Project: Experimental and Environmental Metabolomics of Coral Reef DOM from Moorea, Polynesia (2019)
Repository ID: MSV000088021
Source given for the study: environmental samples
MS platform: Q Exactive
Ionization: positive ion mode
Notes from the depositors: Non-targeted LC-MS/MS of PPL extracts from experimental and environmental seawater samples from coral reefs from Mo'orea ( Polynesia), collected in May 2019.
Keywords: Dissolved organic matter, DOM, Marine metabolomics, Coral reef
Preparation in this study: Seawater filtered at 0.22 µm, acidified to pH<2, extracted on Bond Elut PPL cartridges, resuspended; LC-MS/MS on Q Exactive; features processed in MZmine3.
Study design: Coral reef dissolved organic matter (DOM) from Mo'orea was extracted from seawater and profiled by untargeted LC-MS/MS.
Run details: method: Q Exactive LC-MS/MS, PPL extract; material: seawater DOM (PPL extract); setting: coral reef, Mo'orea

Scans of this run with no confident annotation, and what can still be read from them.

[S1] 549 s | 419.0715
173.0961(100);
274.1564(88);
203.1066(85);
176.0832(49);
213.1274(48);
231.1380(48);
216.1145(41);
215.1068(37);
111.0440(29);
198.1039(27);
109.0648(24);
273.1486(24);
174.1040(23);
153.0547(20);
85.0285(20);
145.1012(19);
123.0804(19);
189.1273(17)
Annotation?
Low-mass fragments fit 153.0547 C8H9O3+, 145.1012 C11H13+, 111.0440 C6H7O2+, 109.0648 C7H9O+, 85.0285 C4H5O2+.

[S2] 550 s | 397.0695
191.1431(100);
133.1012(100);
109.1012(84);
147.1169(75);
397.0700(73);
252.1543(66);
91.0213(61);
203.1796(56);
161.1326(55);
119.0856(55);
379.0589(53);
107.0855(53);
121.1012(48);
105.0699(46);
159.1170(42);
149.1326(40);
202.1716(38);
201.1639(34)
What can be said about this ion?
Precursor loses H2O to 379.0589. Ranked ion formulas (unconfirmed): C16H22BrN4OS+, score 0.50. Top candidate: [M+H]+ of C16H21BrN4OS. Assuming C16H22BrN4OS+: main product ions: 379.0589 C16H20BrN4S+, 191.1431 C13H19O+, 161.1326 C12H17+, 159.1170 C12H15+, 149.1326 C11H17+, 147.1169 C11H15+, 133.1012 C10H13+, 121.1012 C9H13+, 119.0856 C9H11+, 109.1012 C8H13+, 107.0855 C8H11+, 105.0699 C8H9+, 91.0213 C3H7OS+.

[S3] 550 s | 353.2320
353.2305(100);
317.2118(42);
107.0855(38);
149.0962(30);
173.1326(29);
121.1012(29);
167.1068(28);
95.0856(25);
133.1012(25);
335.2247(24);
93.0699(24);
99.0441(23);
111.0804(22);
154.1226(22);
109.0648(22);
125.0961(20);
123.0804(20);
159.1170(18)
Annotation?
C20H33O5+; most likely C20H32O5 as [M+H]+. No structure assigned.
Peak formulas, by exact mass: 93.0699 C7H9+; 95.0856 C7H11+; 99.0441 C5H7O2+; 107.0855 C8H11+; 109.0648 C7H9O+; 111.0804 C7H11O+; 121.1012 C9H13+; 125.0961 C8H13O+; 133.1012 C10H13+; 149.0962 C10H13O+; 159.1170 C12H15+; 167.1068 C10H15O2+; 173.1326 C13H17+; 317.2118 C20H29O3+; 353.2305 precursor
